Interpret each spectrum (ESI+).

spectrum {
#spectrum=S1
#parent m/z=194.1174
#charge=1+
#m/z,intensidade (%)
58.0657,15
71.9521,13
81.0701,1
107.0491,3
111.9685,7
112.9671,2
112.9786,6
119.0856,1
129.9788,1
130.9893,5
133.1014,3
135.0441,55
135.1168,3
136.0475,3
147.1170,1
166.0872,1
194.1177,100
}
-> C11H16NO2+; most likely C11H16NO2 as [M]+. No structure assigned. RT = 5.3 min.
Ranked candidates for C11H16NO2 [M]+: (4-carboxyphenyl)methyl-trimethylazanium, C[N+](C)(C)Cc1ccc(C(=O)O)cc1: 0.48 | (3-carboxyphenyl)methyl-trimethylazanium, C[N+](C)(C)Cc1cccc(C(=O)O)c1: 0.03 | something else: 0.49

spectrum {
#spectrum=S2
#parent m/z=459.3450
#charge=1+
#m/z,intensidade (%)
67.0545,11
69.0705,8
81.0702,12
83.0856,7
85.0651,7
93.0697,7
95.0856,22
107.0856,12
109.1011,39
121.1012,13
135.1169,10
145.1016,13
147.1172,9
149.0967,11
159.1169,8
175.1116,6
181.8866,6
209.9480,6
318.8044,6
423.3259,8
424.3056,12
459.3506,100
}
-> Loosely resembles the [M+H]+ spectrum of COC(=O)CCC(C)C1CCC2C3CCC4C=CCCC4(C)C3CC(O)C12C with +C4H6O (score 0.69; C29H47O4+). Tentative formulas, best first: C29H47O4+ (87% of fragment height). Precursor loses 2 H2O to 423.3259. Fragments with one fitting formula: 145.1016 C11H13+, 121.1012 C9H13+, 109.1011 C8H13+, 107.0856 C8H11+, 95.0856 C7H11+. RT = 5.3 min

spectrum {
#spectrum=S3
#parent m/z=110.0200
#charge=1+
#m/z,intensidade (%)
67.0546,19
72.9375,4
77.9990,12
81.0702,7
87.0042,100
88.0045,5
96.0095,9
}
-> No annotation. RT = 5.3 min

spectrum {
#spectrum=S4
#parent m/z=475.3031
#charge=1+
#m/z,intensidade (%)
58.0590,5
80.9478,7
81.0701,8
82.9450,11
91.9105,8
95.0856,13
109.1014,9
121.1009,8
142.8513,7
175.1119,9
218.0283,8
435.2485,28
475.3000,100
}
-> Fragments with one fitting formula: 121.1009 C9H13+, 109.1014 C8H13+, 95.0856 C7H11+, 81.0701 C6H9+. RT = 5.3 min

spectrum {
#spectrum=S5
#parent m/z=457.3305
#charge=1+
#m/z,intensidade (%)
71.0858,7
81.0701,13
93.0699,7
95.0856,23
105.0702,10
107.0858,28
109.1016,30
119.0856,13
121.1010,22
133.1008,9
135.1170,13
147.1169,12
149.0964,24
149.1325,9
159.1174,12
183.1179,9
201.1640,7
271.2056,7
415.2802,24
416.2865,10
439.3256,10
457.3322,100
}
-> Composition C29H45O4+; not identified further. This scan alone may not settle the call. RT = 5.4 min

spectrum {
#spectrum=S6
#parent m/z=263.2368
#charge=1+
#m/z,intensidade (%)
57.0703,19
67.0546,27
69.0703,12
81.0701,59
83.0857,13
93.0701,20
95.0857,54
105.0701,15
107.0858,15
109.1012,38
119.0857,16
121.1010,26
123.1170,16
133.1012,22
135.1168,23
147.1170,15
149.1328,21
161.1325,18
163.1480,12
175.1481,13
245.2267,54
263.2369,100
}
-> Fragment formulas: 245.2267 C18H29+, 121.1010 C9H13+, 109.1012 C8H13+, 95.0857 C7H11+, 81.0701 C6H9+, 67.0546 C5H7+. Composition C18H31O+; not identified further. Class: Fatty Acyls. RT = 5.4 min

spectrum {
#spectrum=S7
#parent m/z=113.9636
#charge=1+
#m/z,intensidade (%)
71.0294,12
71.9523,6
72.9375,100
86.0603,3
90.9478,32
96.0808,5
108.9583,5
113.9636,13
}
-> Likely iron adduct ion: FeC2H4NO+. RT = 5.4 min

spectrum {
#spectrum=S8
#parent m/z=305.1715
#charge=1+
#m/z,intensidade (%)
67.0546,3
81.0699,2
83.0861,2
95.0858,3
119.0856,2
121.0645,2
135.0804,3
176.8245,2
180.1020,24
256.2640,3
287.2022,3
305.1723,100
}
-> Tentative composition C16H26NaO4+. This ion alone may not settle the call. RT = 5.4 min

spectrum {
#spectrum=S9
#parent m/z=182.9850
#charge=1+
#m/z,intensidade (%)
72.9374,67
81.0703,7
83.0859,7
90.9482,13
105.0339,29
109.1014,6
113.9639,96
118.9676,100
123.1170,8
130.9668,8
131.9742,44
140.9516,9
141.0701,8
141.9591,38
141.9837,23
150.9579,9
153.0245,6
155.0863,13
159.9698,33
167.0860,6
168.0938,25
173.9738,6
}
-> Reads as inorganic or metal-containing ion. RT = 5.4 min

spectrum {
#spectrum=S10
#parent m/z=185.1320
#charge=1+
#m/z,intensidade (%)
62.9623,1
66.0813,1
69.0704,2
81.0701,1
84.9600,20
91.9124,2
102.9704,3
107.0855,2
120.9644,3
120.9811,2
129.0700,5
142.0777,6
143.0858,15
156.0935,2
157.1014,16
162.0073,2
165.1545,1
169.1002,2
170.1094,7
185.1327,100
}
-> Fragment formulas: 157.1014 C12H13+, 143.0858 C11H11+, 129.0700 C10H9+, 107.0855 C8H11+. Composition C14H17+; not identified further. RT = 5.4 min

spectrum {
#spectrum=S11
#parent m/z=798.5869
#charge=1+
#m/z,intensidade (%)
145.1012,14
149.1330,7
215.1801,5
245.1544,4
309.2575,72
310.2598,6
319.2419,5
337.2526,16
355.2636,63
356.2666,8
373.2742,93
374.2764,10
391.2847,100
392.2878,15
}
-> [2M+NH4]+ of C24H38O4; probably 12-Ketolithocholic acid, CC(CCC(=O)O)C1CCC2C3CCC4CC(O)CCC4(C)C3CC(=O)C12C or a near isomer. Class: Steroids and steroid derivatives. This ion alone may not settle the call. RT = 5.4 min

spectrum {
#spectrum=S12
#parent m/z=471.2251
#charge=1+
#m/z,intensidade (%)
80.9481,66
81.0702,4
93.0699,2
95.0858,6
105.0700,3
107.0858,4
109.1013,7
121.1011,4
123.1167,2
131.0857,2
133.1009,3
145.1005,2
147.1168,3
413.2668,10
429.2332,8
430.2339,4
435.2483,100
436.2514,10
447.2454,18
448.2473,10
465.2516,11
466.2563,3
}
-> Precursor loses HCl to 435.2483. Fragments with one fitting formula: 109.1013 C8H13+, 95.0858 C7H11+. RT = 5.4 min

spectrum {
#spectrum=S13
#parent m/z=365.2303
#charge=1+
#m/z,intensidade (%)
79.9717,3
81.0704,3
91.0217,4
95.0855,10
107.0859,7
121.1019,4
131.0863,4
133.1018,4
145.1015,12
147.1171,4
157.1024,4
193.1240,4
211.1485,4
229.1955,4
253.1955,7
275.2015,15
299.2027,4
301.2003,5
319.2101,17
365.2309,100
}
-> Fragments with one fitting formula: 147.1171 C11H15+, 145.1015 C11H13+, 133.1018 C10H13+, 107.0859 C8H11+, 95.0855 C7H11+. RT = 5.5 min

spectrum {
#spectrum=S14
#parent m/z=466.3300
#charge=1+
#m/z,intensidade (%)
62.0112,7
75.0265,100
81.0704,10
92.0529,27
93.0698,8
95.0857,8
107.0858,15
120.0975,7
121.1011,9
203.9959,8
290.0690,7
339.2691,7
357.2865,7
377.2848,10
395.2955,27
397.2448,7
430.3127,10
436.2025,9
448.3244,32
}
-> Fragments with one fitting formula: 121.1011 C9H13+, 107.0858 C8H11+, 95.0857 C7H11+, 93.0698 C7H9+, 81.0704 C6H9+. RT = 5.5 min

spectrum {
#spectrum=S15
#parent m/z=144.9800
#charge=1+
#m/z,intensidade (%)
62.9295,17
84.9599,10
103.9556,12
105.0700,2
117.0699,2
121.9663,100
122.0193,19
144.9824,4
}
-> Reads as inorganic or metal-containing ion. RT = 5.5 min

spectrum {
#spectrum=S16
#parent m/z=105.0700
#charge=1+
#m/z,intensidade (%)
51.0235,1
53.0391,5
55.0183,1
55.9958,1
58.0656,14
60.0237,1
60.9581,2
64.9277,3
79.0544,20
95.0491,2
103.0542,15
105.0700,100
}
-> Assigned ions: 79.0544 C6H7+, 53.0391 C4H5+, 51.0235 C4H3+. Composition C8H9+; not identified further. May be an in-source fragment. RT = 5.5 min

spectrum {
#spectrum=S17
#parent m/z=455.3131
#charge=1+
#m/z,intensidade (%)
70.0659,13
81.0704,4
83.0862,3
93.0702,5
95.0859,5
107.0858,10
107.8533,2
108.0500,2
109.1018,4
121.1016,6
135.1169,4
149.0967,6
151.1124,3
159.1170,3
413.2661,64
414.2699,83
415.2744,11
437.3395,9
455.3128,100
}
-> Precursor loses C3H6 to 413.2661. Fragments with one fitting formula: 149.0967 C10H13O+, 121.1016 C9H13+, 107.0858 C8H11+, 93.0702 C7H9+, 70.0659 C4H8N+. Often a marker: 70.0659 (proline immonium); isomers are possible. RT = 5.5 min

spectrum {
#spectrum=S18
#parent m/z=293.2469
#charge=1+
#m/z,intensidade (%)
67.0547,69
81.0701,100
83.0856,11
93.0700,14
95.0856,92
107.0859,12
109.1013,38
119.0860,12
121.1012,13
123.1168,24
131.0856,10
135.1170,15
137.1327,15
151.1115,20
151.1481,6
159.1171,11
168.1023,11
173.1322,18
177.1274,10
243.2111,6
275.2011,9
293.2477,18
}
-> Fragment formulas: 95.0856 C7H11+, 81.0701 C6H9+. A weak lead: FA 18:3 methyl ester, C19H32O2, [M+H]+. RT = 5.5 min

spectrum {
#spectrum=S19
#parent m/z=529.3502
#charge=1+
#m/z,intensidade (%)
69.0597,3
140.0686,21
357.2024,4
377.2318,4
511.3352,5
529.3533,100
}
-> Tentative composition C30H50NaO6+. RT = 5.5 min

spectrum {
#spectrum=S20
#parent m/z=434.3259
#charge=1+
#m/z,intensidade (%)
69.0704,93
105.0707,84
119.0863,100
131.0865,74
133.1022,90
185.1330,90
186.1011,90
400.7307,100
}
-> Peaks explained: 119.0863 C9H11+, 69.0704 C5H9+. C26H44NO4+; most likely C26H40O4 as [M+NH4]+. No structure assigned. RT = 5.5 min.
Ranked candidates for C26H40O4 [M+NH4]+: Plakortolide L, CC1(CCCCCCCCCCCCc2ccccc2)CC2(C)OC(=O)CC2OO1: 0.12 | Cc1cc(C)c(CCCCC2(OC=O)CC2)cc1CCCCCCC(C)(C)C(=O)O: 0.04 | Cc1cc(CCCCCCC(C)(C)C(=O)O)cc(CCCCC2(OC=O)CC2)c1C: 0.04 | Cc1cc(CCCCC2(OC=O)CC2)c(C)cc1CCCCCCC(C)(C)C(=O)O: 0.03 | something else: 0.77

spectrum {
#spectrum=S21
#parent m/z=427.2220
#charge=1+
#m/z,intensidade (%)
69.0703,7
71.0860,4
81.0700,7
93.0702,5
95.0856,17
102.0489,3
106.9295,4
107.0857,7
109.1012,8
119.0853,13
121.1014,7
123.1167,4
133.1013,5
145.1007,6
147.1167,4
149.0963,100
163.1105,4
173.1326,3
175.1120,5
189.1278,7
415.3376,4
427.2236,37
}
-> Tentative formulas, best first: C24H31N2O5+ (90% of fragment height). Fragments with one fitting formula: 119.0853 C9H11+, 109.1012 C8H13+, 107.0857 C8H11+, 95.0856 C7H11+, 69.0703 C5H9+. RT = 5.5 min

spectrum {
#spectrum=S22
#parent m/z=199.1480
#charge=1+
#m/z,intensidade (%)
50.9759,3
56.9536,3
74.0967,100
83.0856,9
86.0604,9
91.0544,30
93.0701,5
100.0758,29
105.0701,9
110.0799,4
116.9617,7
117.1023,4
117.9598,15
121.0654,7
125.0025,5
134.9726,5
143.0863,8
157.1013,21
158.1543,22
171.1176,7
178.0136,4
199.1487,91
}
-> Assigned ions: 157.1013 C12H13+, 91.0544 C7H7+. Tentative composition C15H19+. RT = 5.5 min

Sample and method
Organism: Rattus norvegicus
Instrument: Q Exactive
Preparation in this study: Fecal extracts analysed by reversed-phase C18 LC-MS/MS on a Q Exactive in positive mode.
Sample: setting: normal light-dark cycle; treatment: control diet; material: feces
Data set: ONR Primary - Rat - fecal
Accession: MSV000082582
